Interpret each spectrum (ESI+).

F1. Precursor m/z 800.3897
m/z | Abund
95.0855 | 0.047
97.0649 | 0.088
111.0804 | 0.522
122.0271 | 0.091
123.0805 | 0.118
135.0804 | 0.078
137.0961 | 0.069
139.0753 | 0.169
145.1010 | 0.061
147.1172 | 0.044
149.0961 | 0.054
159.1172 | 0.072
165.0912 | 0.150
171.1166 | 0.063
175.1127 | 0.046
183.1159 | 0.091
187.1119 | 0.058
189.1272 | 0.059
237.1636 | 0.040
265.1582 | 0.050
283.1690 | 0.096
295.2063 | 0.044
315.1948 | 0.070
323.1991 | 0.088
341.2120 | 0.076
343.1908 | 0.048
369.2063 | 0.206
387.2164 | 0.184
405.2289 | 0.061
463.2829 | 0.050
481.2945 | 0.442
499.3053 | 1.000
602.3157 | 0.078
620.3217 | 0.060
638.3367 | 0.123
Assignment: C39H62NO14S+; most likely C39H61NO14S as [M+H]+. No structure assigned. Class: Steroids and steroid derivatives. Retention 2.7 min.
Peak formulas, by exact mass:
638.3367: C33H52NO9S+ (loss of C6H10O5)
620.3217: C36H46NO8+ (loss of C3H16O6S)
499.3053: C30H43O6+
481.2945: C30H41O5+
463.2829: C30H39O4+
387.2164: C23H31O5+
369.2063: C23H29O4+
343.1908: C21H27O4+
341.2120: C22H29O3+
323.1991: C22H27O2+
315.1948: C20H27O3+
295.2063: C21H27O+
283.1690: C19H23O2+
265.1582: C19H21O+
189.1272: C13H17O+
187.1119: C13H15O+
183.1159: C14H15+
175.1127: C12H15O+
171.1166: C13H15+
165.0912: C10H13O2+
159.1172: C12H15+
149.0961: C10H13O+
147.1172: C11H15+
145.1010: C11H13+
139.0753: C8H11O2+
137.0961: C9H13O+
135.0804: C9H11O+
123.0805: C8H11O+
122.0271: C3H8NO2S+
111.0804: C7H11O+
97.0649: C6H9O+
95.0855: C7H11+
Chance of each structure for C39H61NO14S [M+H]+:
CC1(C)C(=O)C(OC2OC(CO)C(O)C(O)C2O)CC2C1=CCC1C2(C)C(=O)CC2(C)C(C(C)(O)C(=O)CC(SCC(N)C(=O)O)C(C)(C)O)C(O)CC12C (in silico) 0.14
not listed 0.86

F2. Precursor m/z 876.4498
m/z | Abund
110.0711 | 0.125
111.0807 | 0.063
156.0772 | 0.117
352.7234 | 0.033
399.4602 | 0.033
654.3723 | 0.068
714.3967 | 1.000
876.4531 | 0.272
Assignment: Precursor loses C6H10O5 to 714.3967. Fragments with one fitting formula: 111.0807 C7H11O+, 110.0711 C5H8N3+. Retention 2.7 min.

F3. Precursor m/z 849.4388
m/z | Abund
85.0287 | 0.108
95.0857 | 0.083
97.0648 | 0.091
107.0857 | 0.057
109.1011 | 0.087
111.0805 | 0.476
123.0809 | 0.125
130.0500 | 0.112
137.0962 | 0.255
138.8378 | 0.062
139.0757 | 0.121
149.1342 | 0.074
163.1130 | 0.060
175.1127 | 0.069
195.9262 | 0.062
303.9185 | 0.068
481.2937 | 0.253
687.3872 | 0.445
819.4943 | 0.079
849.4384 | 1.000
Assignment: Precursor loses C6H10O5 to 687.3872. Fragments with one fitting formula: 139.0757 C8H11O2+, 137.0962 C9H13O+, 130.0500 C5H8NO3+, 123.0809 C8H11O+, 111.0805 C7H11O+, 109.1011 C8H13+, 107.0857 C8H11+, 97.0648 C6H9O+, 95.0857 C7H11+, 85.0287 C4H5O2+. Retention 2.8 min.

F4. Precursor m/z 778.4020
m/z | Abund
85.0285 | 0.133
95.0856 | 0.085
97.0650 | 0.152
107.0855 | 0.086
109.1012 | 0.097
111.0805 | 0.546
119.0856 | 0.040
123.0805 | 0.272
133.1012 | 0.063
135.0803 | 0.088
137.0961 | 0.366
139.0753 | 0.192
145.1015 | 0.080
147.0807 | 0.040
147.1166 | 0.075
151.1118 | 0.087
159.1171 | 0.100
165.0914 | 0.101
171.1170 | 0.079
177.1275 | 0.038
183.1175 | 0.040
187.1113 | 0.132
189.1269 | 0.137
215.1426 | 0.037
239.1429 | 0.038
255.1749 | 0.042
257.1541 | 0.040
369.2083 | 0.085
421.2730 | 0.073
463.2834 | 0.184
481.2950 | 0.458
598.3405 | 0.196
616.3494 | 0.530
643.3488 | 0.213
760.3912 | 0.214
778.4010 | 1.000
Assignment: Ion formula probably C40H60NO14+. Retention 2.8 min.
Peak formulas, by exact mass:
778.4010: precursor
760.3912: C40H58NO13+ (loss of H2O)
643.3488: C36H51O10+ (loss of C4H9NO4)
616.3494: C34H50NO9+ (loss of C6H10O5)
598.3405: C34H48NO8+ (loss of C6H12O6)
481.2950: C30H41O5+
463.2834: C30H39O4+
421.2730: C28H37O3+
369.2083: C26H27NO+•
257.1541: C17H21O2+
255.1749: C18H23O+
239.1429: C17H19O+
215.1426: C15H19O+
189.1269: C13H17O+
187.1113: C13H15O+
183.1175: C14H15+
177.1275: C12H17O+
171.1170: C13H15+
165.0914: C10H13O2+
159.1171: C12H15+
151.1118: C10H15O+
147.1166: C11H15+
147.0807: C10H11O+
145.1015: C11H13+
139.0753: C8H11O2+
137.0961: C9H13O+
135.0803: C9H11O+
133.1012: C10H13+
123.0805: C8H11O+
119.0856: C9H11+
111.0805: C7H11O+
109.1012: C8H13+
107.0855: C8H11+
97.0650: C6H9O+
95.0856: C7H11+
85.0285: C4H5O2+

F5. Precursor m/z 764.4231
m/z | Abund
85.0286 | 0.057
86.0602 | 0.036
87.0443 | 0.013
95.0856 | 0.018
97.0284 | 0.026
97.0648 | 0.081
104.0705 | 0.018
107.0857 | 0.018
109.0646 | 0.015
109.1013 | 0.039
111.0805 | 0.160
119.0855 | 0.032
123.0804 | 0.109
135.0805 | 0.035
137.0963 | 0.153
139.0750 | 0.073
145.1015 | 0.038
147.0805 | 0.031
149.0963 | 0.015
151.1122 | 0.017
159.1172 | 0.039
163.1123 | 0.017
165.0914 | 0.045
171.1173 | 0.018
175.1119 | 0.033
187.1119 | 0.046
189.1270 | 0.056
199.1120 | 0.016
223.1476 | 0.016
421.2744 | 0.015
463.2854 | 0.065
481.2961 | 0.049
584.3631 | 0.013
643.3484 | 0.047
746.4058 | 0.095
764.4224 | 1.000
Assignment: Ion formula probably C40H62NO13+. Retention 2.9 min.
Peak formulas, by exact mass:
764.4224: precursor
643.3484: C36H51O10+ (loss of C4H11NO3)
584.3631: C27H54NO12+ (loss of C13H8O)
481.2961: C30H41O5+
463.2854: C30H39O4+
421.2744: C28H37O3+
223.1476: C17H19+
199.1120: C14H15O+
189.1270: C13H17O+
187.1119: C13H15O+
175.1119: C12H15O+
171.1173: C13H15+
165.0914: C10H13O2+
163.1123: C11H15O+
159.1172: C12H15+
151.1122: C10H15O+
149.0963: C10H13O+
147.0805: C10H11O+
145.1015: C11H13+
139.0750: C8H11O2+
137.0963: C9H13O+
135.0805: C9H11O+
123.0804: C8H11O+
119.0855: C9H11+
111.0805: C7H11O+
109.1013: C8H13+
109.0646: C7H9O+
107.0857: C8H11+
97.0648: C6H9O+
97.0284: C5H5O2+
95.0856: C7H11+
87.0443: C4H7O2+
85.0286: C4H5O2+

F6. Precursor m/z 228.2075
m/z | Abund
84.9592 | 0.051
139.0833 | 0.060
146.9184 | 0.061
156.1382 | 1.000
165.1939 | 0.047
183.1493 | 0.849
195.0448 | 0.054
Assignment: Ion formula probably C12H26N3O+. This scan alone may not settle the call. Retention 2.9 min.
Peak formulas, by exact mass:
183.1493: C10H19N2O+ (loss of C2H7N)
156.1382: C9H18NO+ (loss of C3H8N2)

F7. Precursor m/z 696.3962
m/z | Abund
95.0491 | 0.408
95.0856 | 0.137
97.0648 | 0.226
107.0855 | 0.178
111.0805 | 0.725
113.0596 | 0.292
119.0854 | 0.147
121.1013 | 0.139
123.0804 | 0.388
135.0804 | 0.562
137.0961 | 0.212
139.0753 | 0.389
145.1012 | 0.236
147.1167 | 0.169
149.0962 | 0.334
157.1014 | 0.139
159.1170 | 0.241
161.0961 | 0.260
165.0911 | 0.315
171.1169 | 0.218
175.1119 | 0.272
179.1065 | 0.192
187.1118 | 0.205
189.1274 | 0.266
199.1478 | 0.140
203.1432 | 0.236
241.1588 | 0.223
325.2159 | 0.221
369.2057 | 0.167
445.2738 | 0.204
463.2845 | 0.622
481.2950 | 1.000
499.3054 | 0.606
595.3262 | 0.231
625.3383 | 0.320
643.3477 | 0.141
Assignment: C36H58NO12+; most likely C36H54O12 as [M+NH4]+. No structure assigned. Class: Steroids and steroid derivatives. Retention 2.9 min.
Peak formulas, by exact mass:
643.3477: C36H51O10+ (loss of 2 H2O + NH3)
625.3383: C36H49O9+ (loss of H9NO3)
595.3262: C35H47O8+ (loss of CH11NO4)
499.3054: C30H43O6+ (loss of C6H15NO6)
369.2057: C23H29O4+
325.2159: C22H29O2+
241.1588: C17H21O+
203.1432: C14H19O+
199.1478: C15H19+
189.1274: C13H17O+
187.1118: C13H15O+
179.1065: C11H15O2+
175.1119: C12H15O+
171.1169: C13H15+
165.0911: C10H13O2+
161.0961: C11H13O+
159.1170: C12H15+
157.1014: C12H13+
149.0962: C10H13O+
147.1167: C11H15+
145.1012: C11H13+
139.0753: C8H11O2+
137.0961: C9H13O+
135.0804: C9H11O+
123.0804: C8H11O+
119.0854: C9H11+
113.0596: C6H9O2+
111.0805: C7H11O+
107.0855: C8H11+
97.0648: C6H9O+
95.0856: C7H11+
95.0491: C6H7O+
Chance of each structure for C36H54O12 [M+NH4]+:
arvenin III, CC(C)(O)C=CC(=O)C(C)(O)C1C(O)CC2(C)C3CC=C4C(CC(OC5OC(CO)C(O)C(O)C5O)C(=O)C4(C)C)C3(C)C(=O)CC12C 0.12
not listed 0.88

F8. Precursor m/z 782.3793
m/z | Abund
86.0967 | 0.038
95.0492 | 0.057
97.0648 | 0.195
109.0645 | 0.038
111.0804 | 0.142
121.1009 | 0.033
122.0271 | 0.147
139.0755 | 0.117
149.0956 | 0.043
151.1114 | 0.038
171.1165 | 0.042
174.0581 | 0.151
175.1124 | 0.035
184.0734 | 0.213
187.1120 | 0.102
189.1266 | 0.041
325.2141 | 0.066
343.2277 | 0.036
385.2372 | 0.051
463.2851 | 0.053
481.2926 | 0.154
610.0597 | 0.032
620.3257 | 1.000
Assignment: C39H60NO13S+; most likely C39H59NO13S as [M+H]+. No structure assigned. Class: Steroids and steroid derivatives. This scan alone may not settle the call. Retention 2.9 min.
Peak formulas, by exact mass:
620.3257: C33H50NO8S+ (loss of C6H10O5)
463.2851: C30H39O4+
385.2372: C24H33O4+
189.1266: C13H17O+
187.1120: C13H15O+
184.0734: C9H12O4+•
174.0581: C7H12NO2S+
171.1165: C13H15+
149.0956: C10H13O+
139.0755: C8H11O2+
122.0271: C3H8NO2S+
111.0804: C7H11O+
97.0648: C6H9O+
95.0492: C6H7O+

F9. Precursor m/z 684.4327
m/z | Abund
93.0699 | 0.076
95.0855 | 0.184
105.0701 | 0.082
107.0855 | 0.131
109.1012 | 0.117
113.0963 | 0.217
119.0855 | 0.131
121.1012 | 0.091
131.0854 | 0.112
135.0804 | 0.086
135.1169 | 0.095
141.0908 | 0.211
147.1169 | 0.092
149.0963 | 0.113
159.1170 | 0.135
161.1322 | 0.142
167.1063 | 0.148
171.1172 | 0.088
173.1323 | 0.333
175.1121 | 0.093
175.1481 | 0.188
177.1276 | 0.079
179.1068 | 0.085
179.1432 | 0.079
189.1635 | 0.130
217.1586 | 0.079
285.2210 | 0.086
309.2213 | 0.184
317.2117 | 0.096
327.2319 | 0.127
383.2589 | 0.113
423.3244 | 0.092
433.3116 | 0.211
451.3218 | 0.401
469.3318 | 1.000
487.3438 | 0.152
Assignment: C36H62NO11+; most likely C36H58O11 as [M+NH4]+. No structure assigned. Retention 2.9 min.
Peak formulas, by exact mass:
487.3438: C30H47O5+ (loss of C6H15NO6)
327.2319: C22H31O2+
317.2117: C20H29O3+
309.2213: C22H29O+
285.2210: C20H29O+
217.1586: C15H21O+
189.1635: C14H21+
179.1432: C12H19O+
179.1068: C11H15O2+
177.1276: C12H17O+
175.1481: C13H19+
175.1121: C12H15O+
173.1323: C13H17+
171.1172: C13H15+
167.1063: C10H15O2+
161.1322: C12H17+
159.1170: C12H15+
149.0963: C10H13O+
147.1169: C11H15+
141.0908: C8H13O2+
135.1169: C10H15+
135.0804: C9H11O+
131.0854: C10H11+
119.0855: C9H11+
113.0963: C7H13O+
109.1012: C8H13+
107.0855: C8H11+
105.0701: C8H9+
95.0855: C7H11+
93.0699: C7H9+

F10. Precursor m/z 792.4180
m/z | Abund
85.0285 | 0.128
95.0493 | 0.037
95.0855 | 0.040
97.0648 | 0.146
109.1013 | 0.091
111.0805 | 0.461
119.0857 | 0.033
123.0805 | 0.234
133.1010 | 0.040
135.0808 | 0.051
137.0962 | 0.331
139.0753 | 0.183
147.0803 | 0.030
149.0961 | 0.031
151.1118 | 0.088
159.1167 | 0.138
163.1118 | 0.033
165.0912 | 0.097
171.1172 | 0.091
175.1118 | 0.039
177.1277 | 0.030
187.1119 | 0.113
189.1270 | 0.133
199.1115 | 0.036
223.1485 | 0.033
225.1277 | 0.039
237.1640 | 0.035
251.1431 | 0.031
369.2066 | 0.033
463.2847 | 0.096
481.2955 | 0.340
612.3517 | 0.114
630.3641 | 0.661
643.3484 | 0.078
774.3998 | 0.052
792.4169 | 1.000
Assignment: Precursor loses C6H10O5 to 630.3641, C6H12O6 to 612.3517. Fragments with one fitting formula: 171.1172 C13H15+, 159.1167 C12H15+, 151.1118 C10H15O+, 137.0962 C9H13O+, 135.0808 C9H11O+, 133.1010 C10H13+, 123.0805 C8H11O+, 111.0805 C7H11O+, 109.1013 C8H13+, 97.0648 C6H9O+, 95.0855 C7H11+, 95.0493 C6H7O+, 85.0285 C4H5O2+. Retention 2.9 min.

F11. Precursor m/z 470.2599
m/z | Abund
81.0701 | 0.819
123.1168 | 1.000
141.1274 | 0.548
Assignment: Ion formula probably C20H40NO11+. Retention 2.9 min.
Peak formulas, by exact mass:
141.1274: C9H17O+
123.1168: C9H15+
81.0701: C6H9+

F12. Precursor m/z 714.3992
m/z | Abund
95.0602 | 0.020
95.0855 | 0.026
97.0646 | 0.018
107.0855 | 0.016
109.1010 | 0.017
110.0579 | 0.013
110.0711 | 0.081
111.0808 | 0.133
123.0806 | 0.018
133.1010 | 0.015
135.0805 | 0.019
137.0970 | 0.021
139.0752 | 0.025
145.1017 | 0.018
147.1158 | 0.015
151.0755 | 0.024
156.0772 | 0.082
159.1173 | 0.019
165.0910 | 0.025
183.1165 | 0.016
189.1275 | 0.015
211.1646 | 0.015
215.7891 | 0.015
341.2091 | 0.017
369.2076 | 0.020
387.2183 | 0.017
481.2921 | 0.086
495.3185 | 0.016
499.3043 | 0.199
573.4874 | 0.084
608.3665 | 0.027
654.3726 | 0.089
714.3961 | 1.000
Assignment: Fragments with one fitting formula: 159.1173 C12H15+, 145.1017 C11H13+, 135.0805 C9H11O+, 133.1010 C10H13+, 123.0806 C8H11O+, 111.0808 C7H11O+, 110.0711 C5H8N3+, 109.1010 C8H13+, 107.0855 C8H11+, 95.0855 C7H11+, 95.0602 C5H7N2+. Retention 3.0 min.

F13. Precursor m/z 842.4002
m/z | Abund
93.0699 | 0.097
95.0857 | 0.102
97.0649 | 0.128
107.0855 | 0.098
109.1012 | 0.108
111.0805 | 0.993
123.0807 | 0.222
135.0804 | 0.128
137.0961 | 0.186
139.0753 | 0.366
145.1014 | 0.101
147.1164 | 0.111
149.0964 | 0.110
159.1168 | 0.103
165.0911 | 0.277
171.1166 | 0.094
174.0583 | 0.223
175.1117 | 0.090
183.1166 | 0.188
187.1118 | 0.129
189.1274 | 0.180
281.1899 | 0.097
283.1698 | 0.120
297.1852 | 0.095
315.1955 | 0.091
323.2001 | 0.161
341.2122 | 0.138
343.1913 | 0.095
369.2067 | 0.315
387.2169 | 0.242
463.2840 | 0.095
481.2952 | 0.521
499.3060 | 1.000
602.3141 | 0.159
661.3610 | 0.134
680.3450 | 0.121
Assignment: Ion formula probably C41H64NO15S+. Retention 3.0 min.
Peak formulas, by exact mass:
680.3450: C35H54NO10S+ (loss of C6H10O5)
602.3141: C33H48NO7S+
499.3060: C30H43O6+
481.2952: C30H41O5+
463.2840: C30H39O4+
387.2169: C23H31O5+
369.2067: C23H29O4+
343.1913: C21H27O4+
341.2122: C22H29O3+
323.2001: C22H27O2+
315.1955: C20H27O3+
297.1852: C20H25O2+
283.1698: C19H23O2+
281.1899: C20H25O+
189.1274: C13H17O+
187.1118: C13H15O+
183.1166: C14H15+
175.1117: C12H15O+
174.0583: C7H12NO2S+
171.1166: C13H15+
165.0911: C10H13O2+
159.1168: C12H15+
149.0964: C10H13O+
147.1164: C11H15+
145.1014: C11H13+
139.0753: C8H11O2+
137.0961: C9H13O+
135.0804: C9H11O+
123.0807: C8H11O+
111.0805: C7H11O+
109.1012: C8H13+
107.0855: C8H11+
97.0649: C6H9O+
95.0857: C7H11+
93.0699: C7H9+

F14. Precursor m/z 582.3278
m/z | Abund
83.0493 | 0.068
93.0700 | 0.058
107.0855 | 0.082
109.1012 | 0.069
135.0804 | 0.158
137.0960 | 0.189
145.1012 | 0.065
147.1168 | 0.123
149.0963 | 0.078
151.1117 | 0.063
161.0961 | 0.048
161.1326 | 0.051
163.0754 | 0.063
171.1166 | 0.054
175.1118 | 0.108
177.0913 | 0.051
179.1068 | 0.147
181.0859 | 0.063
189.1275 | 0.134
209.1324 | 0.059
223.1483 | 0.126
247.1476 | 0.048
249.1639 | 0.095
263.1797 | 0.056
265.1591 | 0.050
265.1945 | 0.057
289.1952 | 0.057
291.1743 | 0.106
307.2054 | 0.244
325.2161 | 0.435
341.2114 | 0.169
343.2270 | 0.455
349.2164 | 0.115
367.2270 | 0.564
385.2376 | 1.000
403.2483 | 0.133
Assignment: [M+NH4]+ of C30H44O10; a weak lead is CC(=O)C1C(O)CC2(C)C3CC=C4C(CC(OC5OC(CO)C(O)C(O)C5O)C(=O)C4(C)C)C3(C)C(=O)CC12C or something close to it. Retention 3.0 min.
Peak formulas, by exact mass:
403.2483: C24H35O5+ (loss of C6H13NO5)
385.2376: C24H33O4+ (loss of C6H15NO6)
343.2270: C22H31O3+
341.2114: C22H29O3+
325.2161: C22H29O2+
307.2054: C22H27O+
291.1743: C21H23O+
289.1952: C22H25+
265.1945: C20H25+
265.1591: C19H21O+
263.1797: C20H23+
249.1639: C19H21+
247.1476: C19H19+
223.1483: C17H19+
209.1324: C16H17+
189.1275: C13H17O+
181.0859: C10H13O3+
179.1068: C11H15O2+
177.0913: C11H13O2+
175.1118: C12H15O+
171.1166: C13H15+
163.0754: C10H11O2+
161.1326: C12H17+
161.0961: C11H13O+
151.1117: C10H15O+
149.0963: C10H13O+
147.1168: C11H15+
145.1012: C11H13+
137.0960: C9H13O+
135.0804: C9H11O+
109.1012: C8H13+
107.0855: C8H11+
93.0700: C7H9+
83.0493: C5H7O+
Chance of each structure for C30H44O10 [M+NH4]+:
CC(=O)C1C(O)CC2(C)C3CC=C4C(CC(OC5OC(CO)C(O)C(O)C5O)C(=O)C4(C)C)C3(C)C(=O)CC12C 0.39
not listed 0.61

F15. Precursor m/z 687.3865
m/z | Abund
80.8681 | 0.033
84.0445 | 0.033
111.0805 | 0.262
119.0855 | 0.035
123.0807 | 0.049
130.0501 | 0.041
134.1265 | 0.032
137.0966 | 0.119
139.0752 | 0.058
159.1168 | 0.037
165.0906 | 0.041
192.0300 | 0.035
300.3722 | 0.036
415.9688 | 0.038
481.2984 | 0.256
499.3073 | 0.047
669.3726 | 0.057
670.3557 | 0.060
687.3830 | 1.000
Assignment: Ion formula probably C37H55N2O10+. This scan alone may not settle the call. Retention 3.0 min.
Peak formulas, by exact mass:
687.3830: precursor
670.3557: C37H52NO10+ (loss of NH3)
669.3726: C37H53N2O9+ (loss of H2O)
499.3073: C30H43O6+ (loss of C7H12N2O4)
192.0300: C9H6NO4+
165.0906: C10H13O2+
159.1168: C12H15+
139.0752: C8H11O2+
137.0966: C9H13O+
130.0501: C5H8NO3+
123.0807: C8H11O+
119.0855: C9H11+
111.0805: C7H11O+
84.0445: C4H6NO+

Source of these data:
Source: Cucumis melo
Instrument: Q Exactive
Study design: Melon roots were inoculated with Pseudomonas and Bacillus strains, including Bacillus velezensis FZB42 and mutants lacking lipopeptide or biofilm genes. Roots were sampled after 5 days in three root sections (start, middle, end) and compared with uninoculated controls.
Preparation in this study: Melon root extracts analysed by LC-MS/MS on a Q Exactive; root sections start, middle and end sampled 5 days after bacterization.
This injection: material: root, start section; time: 5 days; treatment: Pseudomonas 1606 plus Bacillus FZB42
Dataset: bacterized roots
Accession: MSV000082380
